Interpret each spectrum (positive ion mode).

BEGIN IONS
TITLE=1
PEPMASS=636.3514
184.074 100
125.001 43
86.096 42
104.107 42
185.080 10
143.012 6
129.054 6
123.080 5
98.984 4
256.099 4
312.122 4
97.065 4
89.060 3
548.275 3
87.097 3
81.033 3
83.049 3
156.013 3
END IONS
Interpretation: Best ion formula, uncertain: C30H55NO11P+. Class: Glycerophospholipids. Confidence 0.74. RT 2.6 min.
Annotated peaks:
  86.096 = C5H12N+
  98.984 = H4O4P+
  104.107 = C5H14NO+
  123.080 = C8H11O+
  129.054 = C6H9O3+
  185.080 = C9H13O4+
  256.099 = C15H14NO3+

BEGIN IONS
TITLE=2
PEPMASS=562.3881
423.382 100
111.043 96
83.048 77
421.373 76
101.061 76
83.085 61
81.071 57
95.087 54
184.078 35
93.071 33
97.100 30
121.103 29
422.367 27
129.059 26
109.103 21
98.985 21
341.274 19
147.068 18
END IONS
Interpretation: Best ion formula, uncertain: C29H57NO7P+. Confidence 0.58. RT 3.8 min.
Annotated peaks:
  81.071 = C6H9+
  83.048 = C5H7O+
  83.085 = C6H11+
  93.071 = C7H9+
  95.087 = C7H11+
  97.100 = C7H13+
  98.985 = H4O4P+
  101.061 = C5H9O2+
  109.103 = C8H13+
  111.043 = C6H7O2+
  121.103 = C9H13+
  421.373 = C27H49O3+
  422.367 = C26H48NO3+
  423.382 = C27H51O3+

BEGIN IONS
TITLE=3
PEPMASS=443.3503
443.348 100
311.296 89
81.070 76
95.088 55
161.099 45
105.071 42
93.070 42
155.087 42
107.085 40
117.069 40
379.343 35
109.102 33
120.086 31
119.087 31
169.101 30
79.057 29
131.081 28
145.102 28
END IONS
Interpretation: Best ion formula, uncertain: C29H47O3+. Confidence 0.60. RT 3.6 min.
Annotated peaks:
  81.070 = C6H9+
  93.070 = C7H9+
  105.071 = C8H9+
  107.085 = C8H11+
  109.102 = C8H13+
  117.069 = C9H9+
  119.087 = C9H11+
  145.102 = C11H13+
  155.087 = C12H11+
  169.101 = C13H13+
  311.296 = C20H39O2+
  443.348 = precursor

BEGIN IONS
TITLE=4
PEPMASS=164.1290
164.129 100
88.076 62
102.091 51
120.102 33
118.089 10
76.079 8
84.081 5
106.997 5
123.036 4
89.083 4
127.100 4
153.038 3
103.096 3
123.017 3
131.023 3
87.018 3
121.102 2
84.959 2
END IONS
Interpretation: Tentatively tris(2-hydroxyethyl)-methylazanium, C[N+](CCO)(CCO)CCO (C7H18NO3, [M]+). Confidence 0.68. RT 0.3 min.
Annotated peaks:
  84.081 = C5H10N+ (C2H8O3 lost)
  88.076 = C4H10NO+ (C3H8O2 lost)
  102.091 = C5H12NO+ (C2H6O2 lost)
  120.102 = C5H14NO2+ (C2H4O lost)
  164.129 = precursor
Chance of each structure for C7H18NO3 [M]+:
  tris(2-hydroxyethyl)-methylazanium, C[N+](CCO)(CCO)CCO 0.68
  other 0.32

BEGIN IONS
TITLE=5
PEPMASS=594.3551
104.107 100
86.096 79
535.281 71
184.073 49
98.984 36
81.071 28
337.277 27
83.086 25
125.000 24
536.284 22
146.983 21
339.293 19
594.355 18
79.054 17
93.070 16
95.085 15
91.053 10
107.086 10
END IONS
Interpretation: Likely the lipid LPC 22:4 (C30H54NO7P, [M+Na]+). Confidence 0.85. RT 3.1 min.
Annotated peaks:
  79.054 = C6H7+
  81.071 = C6H9+
  83.086 = C6H11+
  86.096 = C5H12N+
  93.070 = C7H9+
  95.085 = C7H11+
  104.107 = C5H14NO+
  107.086 = C8H11+
  337.277 = C21H37O3+
  535.281 = C27H45NaO7P+ (C3H9N lost)
  594.355 = precursor

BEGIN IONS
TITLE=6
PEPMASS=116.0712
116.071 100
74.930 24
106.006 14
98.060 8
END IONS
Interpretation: Best ion formula, uncertain: C5H10NO2+. Possibly formed in the source. RT 0.4 min.

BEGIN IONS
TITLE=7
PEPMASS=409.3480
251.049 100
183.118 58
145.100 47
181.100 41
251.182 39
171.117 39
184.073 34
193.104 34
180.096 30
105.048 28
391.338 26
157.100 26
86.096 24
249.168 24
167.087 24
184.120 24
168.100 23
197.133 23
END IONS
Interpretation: Losses from the precursor: H2O to 391.338. Low-mass fragments fit 86.096 C5H12N+. Formula: undetermined. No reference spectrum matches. RT 4.0 min.

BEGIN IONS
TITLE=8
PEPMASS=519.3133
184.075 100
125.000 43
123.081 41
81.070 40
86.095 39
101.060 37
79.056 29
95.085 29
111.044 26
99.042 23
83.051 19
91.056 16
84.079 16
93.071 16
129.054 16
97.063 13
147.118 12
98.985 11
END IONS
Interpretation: Low-mass fragments fit 93.071 C7H9+, 86.095 C5H12N+, 84.079 C5H10N+, 83.051 C5H7O+, 79.056 C6H7+. Formula: undetermined. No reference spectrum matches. RT 2.7 min.

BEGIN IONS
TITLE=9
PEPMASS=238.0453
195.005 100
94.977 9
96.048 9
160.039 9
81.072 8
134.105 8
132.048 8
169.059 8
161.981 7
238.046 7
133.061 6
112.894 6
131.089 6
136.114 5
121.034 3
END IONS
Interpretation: Formula: undetermined. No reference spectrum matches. RT 0.3 min.

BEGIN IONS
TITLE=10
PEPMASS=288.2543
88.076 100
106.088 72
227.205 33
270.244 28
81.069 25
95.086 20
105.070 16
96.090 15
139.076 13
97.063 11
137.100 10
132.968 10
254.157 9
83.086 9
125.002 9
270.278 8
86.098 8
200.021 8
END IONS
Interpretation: Tentatively Lauryl diethanolamide, CCCCCCCCCCCC(=O)N(CCO)CCO or a related isomer (C16H33NO3, [M+H]+). Confidence 0.58. RT 2.8 min.
Annotated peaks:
  81.069 = C6H9+
  83.086 = C6H11+
  86.098 = C5H12N+
  88.076 = C4H10NO+
  95.086 = C7H11+
  105.070 = C8H9+
  106.088 = C4H12NO2+
  139.076 = C8H11O2+
  270.244 = C16H32NO2+ (H2O lost)
Chance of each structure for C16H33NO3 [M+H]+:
  Lauryl diethanolamide, CCCCCCCCCCCC(=O)N(CCO)CCO 0.58
  other 0.42

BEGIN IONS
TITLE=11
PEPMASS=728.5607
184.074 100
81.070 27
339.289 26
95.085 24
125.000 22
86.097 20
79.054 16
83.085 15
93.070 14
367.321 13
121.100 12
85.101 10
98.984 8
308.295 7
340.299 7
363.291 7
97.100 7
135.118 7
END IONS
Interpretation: Best ion formula, uncertain: C41H79NO7P+. Confidence 0.88. RT 4.1 min.
Annotated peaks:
  79.054 = C6H7+
  81.070 = C6H9+
  83.085 = C6H11+
  85.101 = C6H13+
  86.097 = C5H12N+
  93.070 = C7H9+
  95.085 = C7H11+
  97.100 = C7H13+
  98.984 = H4O4P+
  121.100 = C9H13+
  135.118 = C10H15+
  308.295 = C20H38NO+
  339.289 = C21H39O3+
  340.299 = C24H38N+
  363.291 = C23H39O3+
  367.321 = C23H43O3+

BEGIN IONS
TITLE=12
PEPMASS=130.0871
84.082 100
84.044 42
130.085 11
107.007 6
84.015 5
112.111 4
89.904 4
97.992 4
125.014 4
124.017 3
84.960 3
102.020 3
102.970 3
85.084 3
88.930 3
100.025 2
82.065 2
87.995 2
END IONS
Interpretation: Likely formula C6H11NO2 ([M+H]+, ion C6H12NO2+). This scan alone may not settle the call. Confidence 0.88. RT 0.4 min.
Annotated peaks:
  84.044 = C4H6NO+ (C2H6O lost)
  84.082 = C5H10N+ (CH2O2 lost)
  130.085 = precursor
Chance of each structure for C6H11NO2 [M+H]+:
  Pipecolic acid, O=C(O)C1CCCCN1 0.17
  N-Methyl-L-proline, CN1CCCC1C(=O)O 0.04
  cycloleucine, NC1(C(=O)O)CCCC1 0.03
  other 0.76

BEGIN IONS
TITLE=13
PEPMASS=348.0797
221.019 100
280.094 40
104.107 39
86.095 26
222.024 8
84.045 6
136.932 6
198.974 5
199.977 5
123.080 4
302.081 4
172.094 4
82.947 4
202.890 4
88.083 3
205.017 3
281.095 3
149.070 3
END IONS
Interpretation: Low-mass fragments fit 104.107 C5H14NO+, 86.095 C5H12N+. Tentative formulas, best first: C10H24NO6P2S+, score 0.18. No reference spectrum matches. RT 0.3 min.

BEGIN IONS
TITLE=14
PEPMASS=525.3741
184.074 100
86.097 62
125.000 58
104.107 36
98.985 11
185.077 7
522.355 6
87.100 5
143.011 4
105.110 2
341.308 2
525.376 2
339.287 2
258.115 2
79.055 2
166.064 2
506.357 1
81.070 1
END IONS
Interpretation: The ion is C26H55NO7P+. What was isolated is the M+1 isotope of that ion. Confidence 0.92. RT 3.2 min.

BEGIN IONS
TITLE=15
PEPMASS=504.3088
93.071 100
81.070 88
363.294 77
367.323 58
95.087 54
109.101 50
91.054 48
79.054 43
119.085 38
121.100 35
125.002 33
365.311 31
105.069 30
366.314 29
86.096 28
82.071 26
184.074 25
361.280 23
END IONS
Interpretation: Best ion formula, uncertain: C25H47NO7P+. This scan alone may not settle the call. Confidence 0.86. RT 3.5 min.
Annotated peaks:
  79.054 = C6H7+
  81.070 = C6H9+
  86.096 = C5H12N+
  91.054 = C7H7+
  93.071 = C7H9+
  95.087 = C7H11+
  105.069 = C8H9+
  109.101 = C8H13+
  119.085 = C9H11+
  121.100 = C9H13+
  363.294 = C23H39O3+
  367.323 = C23H43O3+

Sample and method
Organisms in the study include: Mus musculus, Trypanosoma cruzi
Acquired on: maXis
Study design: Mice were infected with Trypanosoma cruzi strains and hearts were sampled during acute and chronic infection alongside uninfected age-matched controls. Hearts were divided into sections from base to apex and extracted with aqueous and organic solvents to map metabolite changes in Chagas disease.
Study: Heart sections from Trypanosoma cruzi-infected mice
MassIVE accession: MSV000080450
